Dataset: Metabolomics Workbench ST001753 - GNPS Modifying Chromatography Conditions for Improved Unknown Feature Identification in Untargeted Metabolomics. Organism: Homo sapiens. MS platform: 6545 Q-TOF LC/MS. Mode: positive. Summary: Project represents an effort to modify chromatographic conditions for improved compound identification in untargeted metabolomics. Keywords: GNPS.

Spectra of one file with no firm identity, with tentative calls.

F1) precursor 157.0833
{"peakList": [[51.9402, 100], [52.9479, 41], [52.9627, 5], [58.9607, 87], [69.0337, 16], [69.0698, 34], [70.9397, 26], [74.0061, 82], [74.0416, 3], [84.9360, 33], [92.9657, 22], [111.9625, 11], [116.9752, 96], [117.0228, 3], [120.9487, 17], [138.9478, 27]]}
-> No annotation.

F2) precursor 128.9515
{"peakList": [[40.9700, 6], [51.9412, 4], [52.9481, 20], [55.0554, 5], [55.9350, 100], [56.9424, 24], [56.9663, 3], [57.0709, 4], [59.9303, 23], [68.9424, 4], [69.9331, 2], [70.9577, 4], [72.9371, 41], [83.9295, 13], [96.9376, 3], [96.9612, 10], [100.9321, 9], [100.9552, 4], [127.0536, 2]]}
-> Reads as inorganic or metal-containing ion. Estimated probability 0.80.

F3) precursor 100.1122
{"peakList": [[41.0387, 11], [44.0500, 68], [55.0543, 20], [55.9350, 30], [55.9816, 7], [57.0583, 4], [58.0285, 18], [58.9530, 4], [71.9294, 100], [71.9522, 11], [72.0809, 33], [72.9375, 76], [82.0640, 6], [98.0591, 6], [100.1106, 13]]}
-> Likely formula C6H13N ([M+H]+, ion C6H14N+). Much of the strong signal is not assigned to this ion.

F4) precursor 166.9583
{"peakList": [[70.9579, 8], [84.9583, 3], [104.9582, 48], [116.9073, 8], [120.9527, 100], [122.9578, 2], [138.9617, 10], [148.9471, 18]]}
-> Reads as inorganic or metal-containing ion. Estimated probability 0.80.

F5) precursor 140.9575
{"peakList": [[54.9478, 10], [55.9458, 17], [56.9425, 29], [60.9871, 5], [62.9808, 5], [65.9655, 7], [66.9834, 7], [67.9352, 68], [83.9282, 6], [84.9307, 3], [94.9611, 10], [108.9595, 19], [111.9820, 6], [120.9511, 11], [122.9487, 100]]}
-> Reads as inorganic or metal-containing ion. Estimated probability 0.80.

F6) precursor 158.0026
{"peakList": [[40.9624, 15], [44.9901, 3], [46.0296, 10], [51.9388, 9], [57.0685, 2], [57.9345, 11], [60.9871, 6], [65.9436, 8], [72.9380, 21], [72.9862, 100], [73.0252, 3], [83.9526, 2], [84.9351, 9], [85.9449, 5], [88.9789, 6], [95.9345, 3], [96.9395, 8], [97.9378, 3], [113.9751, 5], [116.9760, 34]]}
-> Reads as inorganic or metal-containing ion. Estimated probability 0.80.

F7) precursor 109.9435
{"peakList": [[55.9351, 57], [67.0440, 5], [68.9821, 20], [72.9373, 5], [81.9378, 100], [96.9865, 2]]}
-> Reads as inorganic or metal-containing ion. Estimated probability 0.80.

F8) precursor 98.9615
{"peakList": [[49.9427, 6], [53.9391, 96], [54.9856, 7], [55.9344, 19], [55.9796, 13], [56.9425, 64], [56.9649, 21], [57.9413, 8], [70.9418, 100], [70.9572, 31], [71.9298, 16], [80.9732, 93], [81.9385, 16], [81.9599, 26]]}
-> Reads as inorganic or metal-containing ion. Estimated probability 0.80.

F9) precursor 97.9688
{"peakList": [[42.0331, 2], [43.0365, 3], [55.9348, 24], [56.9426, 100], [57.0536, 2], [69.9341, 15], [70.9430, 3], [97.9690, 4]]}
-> Reads as inorganic or metal-containing ion. Estimated probability 0.80.

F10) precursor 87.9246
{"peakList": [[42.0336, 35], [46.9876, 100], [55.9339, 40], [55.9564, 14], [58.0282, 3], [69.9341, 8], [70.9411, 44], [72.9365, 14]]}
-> Reads as inorganic or metal-containing ion. Estimated probability 0.80.

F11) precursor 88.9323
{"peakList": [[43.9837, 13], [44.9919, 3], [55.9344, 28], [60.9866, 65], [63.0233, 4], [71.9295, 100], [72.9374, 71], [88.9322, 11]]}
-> Reads as inorganic or metal-containing ion. Estimated probability 0.80.

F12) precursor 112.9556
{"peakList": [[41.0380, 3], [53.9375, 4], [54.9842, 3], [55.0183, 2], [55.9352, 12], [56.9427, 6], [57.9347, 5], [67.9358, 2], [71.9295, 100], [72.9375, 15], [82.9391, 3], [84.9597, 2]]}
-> Reads as inorganic or metal-containing ion. Estimated probability 0.80.

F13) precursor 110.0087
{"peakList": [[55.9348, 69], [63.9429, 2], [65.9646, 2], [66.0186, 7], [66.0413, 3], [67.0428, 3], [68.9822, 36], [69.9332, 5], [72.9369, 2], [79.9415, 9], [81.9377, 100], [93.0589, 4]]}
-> Reads as inorganic or metal-containing ion. Estimated probability 0.80.

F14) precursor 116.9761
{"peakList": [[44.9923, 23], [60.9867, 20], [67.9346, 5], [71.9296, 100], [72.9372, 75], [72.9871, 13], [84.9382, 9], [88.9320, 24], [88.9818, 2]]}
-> Reads as inorganic or metal-containing ion. Estimated probability 0.80.

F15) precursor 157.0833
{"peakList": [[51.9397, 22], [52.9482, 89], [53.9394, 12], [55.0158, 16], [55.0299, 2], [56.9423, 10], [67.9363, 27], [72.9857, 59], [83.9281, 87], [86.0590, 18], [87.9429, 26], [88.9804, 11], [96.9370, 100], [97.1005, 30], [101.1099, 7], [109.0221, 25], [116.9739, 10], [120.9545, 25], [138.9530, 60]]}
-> Reads as inorganic or metal-containing ion. Estimated probability 0.80.

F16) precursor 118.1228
{"peakList": [[44.0500, 93, "C2H6N+ (loss of C4H10O)"], [45.0339, 41, "C2H5O+ (loss of C4H11N)"], [46.0651, 10, "C2H8N+ (loss of C4H8O)"], [55.9345, 5], [58.0651, 96, "C3H8N+ (loss of C3H8O)"], [59.0731, 100], [67.9344, 8], [68.9357, 3], [71.9292, 8], [72.0809, 95, "C4H10N+ (loss of C2H6O)"], [72.9369, 37], [73.9384, 3], [74.0607, 3], [74.0967, 26, "C4H12N+ (loss of C2H4O)"], [85.9451, 3], [90.0912, 3], [100.1116, 55, "C6H14N+ (loss of H2O)"], [118.1222, 33, "precursor"]]}
-> [M+H]+ of C6H15NO, probably N,N-Diethylethanolamine, CCN(CC)CCO. Class: Organonitrogen compounds. Estimated probability 0.79.
Chance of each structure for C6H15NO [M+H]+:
  N,N-Diethylethanolamine, CCN(CC)CCO: 79%
  none of these: 21%

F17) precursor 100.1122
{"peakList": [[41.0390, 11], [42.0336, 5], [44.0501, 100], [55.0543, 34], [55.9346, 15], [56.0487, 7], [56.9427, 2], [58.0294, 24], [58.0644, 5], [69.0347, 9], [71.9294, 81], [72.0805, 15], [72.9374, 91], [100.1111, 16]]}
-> Likely formula C6H13N ([M+H]+, ion C6H14N+). Much of the strong signal is not assigned to this ion.

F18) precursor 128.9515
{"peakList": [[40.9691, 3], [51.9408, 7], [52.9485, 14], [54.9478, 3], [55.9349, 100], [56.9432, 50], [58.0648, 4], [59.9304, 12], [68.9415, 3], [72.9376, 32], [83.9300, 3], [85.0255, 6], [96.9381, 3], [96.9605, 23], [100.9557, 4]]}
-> Reads as inorganic or metal-containing ion. Estimated probability 0.80.

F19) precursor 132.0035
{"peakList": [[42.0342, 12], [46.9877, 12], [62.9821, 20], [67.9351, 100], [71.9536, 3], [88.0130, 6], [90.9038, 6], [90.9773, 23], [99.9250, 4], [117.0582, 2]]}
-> Reads as inorganic or metal-containing ion. Estimated probability 0.80.

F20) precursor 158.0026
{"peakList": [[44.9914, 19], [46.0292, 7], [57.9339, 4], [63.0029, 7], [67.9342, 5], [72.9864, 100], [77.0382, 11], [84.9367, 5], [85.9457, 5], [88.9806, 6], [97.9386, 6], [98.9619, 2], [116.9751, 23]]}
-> Reads as inorganic or metal-containing ion. Estimated probability 0.80.

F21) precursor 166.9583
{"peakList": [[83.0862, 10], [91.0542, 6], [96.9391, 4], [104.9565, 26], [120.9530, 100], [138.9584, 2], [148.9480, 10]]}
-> Reads as inorganic or metal-containing ion. Estimated probability 0.80.

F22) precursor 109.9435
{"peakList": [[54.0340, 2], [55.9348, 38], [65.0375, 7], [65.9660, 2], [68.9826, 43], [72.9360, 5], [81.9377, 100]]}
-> Reads as inorganic or metal-containing ion. Estimated probability 0.80.
